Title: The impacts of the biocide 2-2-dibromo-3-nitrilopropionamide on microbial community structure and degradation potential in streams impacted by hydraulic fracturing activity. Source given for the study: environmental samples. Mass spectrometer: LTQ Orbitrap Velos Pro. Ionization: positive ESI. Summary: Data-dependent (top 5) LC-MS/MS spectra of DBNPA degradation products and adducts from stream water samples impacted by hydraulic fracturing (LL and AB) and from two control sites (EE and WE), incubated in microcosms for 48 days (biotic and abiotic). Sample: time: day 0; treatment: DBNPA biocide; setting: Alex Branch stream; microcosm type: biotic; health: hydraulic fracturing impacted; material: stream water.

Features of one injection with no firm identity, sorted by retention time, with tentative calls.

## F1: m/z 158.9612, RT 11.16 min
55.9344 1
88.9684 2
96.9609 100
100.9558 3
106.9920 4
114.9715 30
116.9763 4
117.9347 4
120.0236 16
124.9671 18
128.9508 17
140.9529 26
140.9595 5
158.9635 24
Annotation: Likely inorganic or metal-containing ion. Confidence 0.80.

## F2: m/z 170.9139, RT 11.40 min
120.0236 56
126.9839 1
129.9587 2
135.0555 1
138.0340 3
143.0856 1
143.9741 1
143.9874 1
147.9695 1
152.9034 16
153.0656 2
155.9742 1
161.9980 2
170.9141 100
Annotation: Likely inorganic or metal-containing ion. This scan alone may not settle the call. Confidence 0.78.

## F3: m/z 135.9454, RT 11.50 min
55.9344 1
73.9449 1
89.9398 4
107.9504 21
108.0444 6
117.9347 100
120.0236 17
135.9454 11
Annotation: Likely inorganic or metal-containing ion. Confidence 0.80.

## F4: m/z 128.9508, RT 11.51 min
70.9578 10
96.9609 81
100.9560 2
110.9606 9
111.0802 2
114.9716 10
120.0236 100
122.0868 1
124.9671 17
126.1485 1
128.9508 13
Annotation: Likely inorganic or metal-containing ion. Confidence 0.80.

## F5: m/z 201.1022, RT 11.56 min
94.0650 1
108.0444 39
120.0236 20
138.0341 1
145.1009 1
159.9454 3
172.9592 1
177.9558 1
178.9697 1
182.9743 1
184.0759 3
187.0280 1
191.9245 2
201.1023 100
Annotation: [M+H]+ of C12H12N2O; best candidate, uncertain: 4,4`-Oxydianiline, Nc1ccc(Oc2ccc(N)cc2)cc1. Class: Benzene and substituted derivatives. This scan alone may not settle the call. Confidence 0.56.
Chance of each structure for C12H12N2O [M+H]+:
  0.56 4,4`-Oxydianiline, Nc1ccc(Oc2ccc(N)cc2)cc1
  0.44 something else
Annotated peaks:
  m/z 108.0444 C6H6NO+ loss of C6H7N
  m/z 184.0759 C12H10NO+ loss of NH3
  m/z 201.1023 precursor

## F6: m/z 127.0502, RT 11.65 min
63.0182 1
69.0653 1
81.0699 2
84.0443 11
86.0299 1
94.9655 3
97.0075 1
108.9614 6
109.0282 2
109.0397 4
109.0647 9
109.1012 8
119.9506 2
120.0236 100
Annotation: C5H7N2O2+; most likely C5H6N2O2 as [M+H]+. No structure assigned. Much of the strong signal is not assigned to this ion.

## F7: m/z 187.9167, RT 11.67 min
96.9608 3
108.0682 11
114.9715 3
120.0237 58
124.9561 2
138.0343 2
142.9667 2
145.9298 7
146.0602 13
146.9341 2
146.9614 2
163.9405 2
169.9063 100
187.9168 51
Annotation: Likely inorganic or metal-containing ion. Confidence 0.80.

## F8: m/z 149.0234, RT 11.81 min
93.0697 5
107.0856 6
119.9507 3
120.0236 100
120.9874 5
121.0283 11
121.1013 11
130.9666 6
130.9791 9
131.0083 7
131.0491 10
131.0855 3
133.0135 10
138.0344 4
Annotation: Best ion formula, uncertain: C8H5O3+. This spectrum alone may not be enough to confirm it. Much of the strong signal is not assigned to this ion.

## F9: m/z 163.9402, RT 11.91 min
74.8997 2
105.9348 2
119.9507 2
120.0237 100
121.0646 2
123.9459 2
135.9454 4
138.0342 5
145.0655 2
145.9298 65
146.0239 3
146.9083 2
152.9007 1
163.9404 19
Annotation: Likely inorganic or metal-containing ion. Confidence 0.80.

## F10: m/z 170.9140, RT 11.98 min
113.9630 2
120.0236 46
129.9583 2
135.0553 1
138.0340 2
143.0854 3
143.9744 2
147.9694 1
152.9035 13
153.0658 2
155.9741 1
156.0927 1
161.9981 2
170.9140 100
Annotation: Likely inorganic or metal-containing ion. This scan alone may not settle the call. Confidence 0.77.

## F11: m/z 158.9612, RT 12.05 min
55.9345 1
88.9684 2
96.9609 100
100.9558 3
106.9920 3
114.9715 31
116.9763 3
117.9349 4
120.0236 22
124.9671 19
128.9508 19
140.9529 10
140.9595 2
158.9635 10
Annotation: Likely inorganic or metal-containing ion. Confidence 0.80.

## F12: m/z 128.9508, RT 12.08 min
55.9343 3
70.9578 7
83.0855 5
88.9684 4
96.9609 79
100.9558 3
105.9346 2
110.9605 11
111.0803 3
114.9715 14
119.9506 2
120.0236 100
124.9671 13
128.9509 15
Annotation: Likely inorganic or metal-containing ion. Confidence 0.80.

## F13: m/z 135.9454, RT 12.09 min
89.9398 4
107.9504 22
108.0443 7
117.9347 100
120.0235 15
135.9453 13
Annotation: Likely inorganic or metal-containing ion. Confidence 0.80.

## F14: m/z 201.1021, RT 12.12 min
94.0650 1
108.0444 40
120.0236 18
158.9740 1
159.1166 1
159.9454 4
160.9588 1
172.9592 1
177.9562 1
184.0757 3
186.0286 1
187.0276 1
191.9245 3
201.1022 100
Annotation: [M+H]+ of C12H12N2O; best candidate, uncertain: 4,4`-Oxydianiline, Nc1ccc(Oc2ccc(N)cc2)cc1. Class: Benzene and substituted derivatives. This scan alone may not settle the call. Confidence 0.53.
Chance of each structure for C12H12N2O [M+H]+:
  0.53 4,4`-Oxydianiline, Nc1ccc(Oc2ccc(N)cc2)cc1
  0.47 something else
Annotated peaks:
  m/z 108.0444 C6H6NO+ loss of C6H7N
  m/z 184.0757 C12H10NO+ loss of NH3
  m/z 201.1022 precursor

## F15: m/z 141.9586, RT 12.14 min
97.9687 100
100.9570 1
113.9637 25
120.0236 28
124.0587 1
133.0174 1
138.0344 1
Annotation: Likely inorganic or metal-containing ion. Confidence 0.80.

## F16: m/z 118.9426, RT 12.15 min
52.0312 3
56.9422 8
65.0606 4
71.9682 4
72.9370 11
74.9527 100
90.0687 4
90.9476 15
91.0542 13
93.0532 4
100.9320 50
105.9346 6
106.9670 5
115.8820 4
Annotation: Likely inorganic or metal-containing ion. Confidence 0.80.

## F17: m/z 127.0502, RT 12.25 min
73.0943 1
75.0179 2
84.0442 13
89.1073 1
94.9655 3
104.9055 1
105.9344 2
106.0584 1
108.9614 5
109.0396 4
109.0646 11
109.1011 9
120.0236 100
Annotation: C5H7N2O2+; most likely C5H6N2O2 as [M+H]+. No structure assigned. Much of the strong signal is not assigned to this ion.

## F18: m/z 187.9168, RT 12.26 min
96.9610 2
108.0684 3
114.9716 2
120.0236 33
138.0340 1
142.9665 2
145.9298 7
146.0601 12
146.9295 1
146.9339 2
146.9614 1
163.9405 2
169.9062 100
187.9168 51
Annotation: Likely inorganic or metal-containing ion. Confidence 0.80.

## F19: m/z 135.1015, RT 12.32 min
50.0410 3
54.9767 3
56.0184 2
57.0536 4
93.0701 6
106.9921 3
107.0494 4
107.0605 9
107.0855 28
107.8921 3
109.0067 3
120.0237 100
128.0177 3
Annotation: No formula scored well. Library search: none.

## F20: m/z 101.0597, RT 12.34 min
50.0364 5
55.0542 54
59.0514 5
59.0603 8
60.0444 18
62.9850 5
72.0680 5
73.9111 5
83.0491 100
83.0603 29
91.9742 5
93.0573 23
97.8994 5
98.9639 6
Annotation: Best ion formula, uncertain: C5H9O2+. This spectrum alone may not be enough to confirm it. Confidence 0.72.
Annotated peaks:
  m/z 55.0542 C4H7+ loss of CH2O2
  m/z 83.0491 C5H7O+ loss of H2O

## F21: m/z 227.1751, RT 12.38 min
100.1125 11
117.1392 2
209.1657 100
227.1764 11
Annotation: C12H23N2O2+; most likely C12H22N2O2 as [M+H]+. No structure assigned. Confidence 0.80.
Chance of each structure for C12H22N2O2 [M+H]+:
  0.23 1,8-diazacyclotetradecane-2,7-dione, O=C1CCCCC(=O)NCCCCCCN1
  0.77 something else
Annotated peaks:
  m/z 100.1125 C6H14N+
  m/z 209.1657 C12H21N2O+ loss of H2O
  m/z 227.1764 precursor

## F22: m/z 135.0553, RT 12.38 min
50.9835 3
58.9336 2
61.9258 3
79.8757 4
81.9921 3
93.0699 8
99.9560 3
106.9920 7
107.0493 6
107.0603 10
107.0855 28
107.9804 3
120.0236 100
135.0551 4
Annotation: C7H7N2O+; most likely C7H6N2O as [M+H]+. No structure assigned. Much of the strong signal is not assigned to this ion.

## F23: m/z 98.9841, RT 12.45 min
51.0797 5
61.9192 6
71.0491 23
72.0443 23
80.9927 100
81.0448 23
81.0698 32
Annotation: No formula scored well. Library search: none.

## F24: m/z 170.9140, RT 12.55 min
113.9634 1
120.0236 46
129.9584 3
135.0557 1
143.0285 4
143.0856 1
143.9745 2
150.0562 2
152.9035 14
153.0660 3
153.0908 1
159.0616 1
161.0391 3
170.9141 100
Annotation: Likely inorganic or metal-containing ion. This scan alone may not settle the call. Confidence 0.78.

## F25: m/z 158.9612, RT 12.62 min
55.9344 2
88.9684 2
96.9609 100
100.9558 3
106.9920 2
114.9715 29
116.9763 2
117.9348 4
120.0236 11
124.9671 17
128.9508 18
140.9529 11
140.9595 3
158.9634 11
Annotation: Likely inorganic or metal-containing ion. Confidence 0.80.

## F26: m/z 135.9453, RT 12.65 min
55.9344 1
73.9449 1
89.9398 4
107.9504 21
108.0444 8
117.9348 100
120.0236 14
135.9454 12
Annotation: Likely inorganic or metal-containing ion. Confidence 0.80.

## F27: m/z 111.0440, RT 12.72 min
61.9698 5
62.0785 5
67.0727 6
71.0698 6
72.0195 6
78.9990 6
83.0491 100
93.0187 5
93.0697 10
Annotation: Best ion formula, uncertain: C6H7O2+. This ion alone may not settle the call. Confidence 0.67.
Annotated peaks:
  m/z 83.0491 C5H7O+ loss of CO

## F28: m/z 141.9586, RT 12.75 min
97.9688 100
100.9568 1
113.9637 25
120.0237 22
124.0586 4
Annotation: Likely inorganic or metal-containing ion. Confidence 0.80.

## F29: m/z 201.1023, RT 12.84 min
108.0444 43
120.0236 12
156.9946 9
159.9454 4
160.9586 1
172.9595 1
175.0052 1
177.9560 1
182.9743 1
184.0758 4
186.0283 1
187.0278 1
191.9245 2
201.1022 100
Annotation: Best ion formula, uncertain: C12H13N2O+. This spectrum alone may not be enough to confirm it. Confidence 0.60.
Chance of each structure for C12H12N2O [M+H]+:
  0.27 4,4`-Oxydianiline, Nc1ccc(Oc2ccc(N)cc2)cc1
  0.73 something else
Annotated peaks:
  m/z 108.0444 C6H6NO+ loss of C6H7N
  m/z 184.0758 C12H10NO+ loss of NH3
  m/z 201.1022 precursor
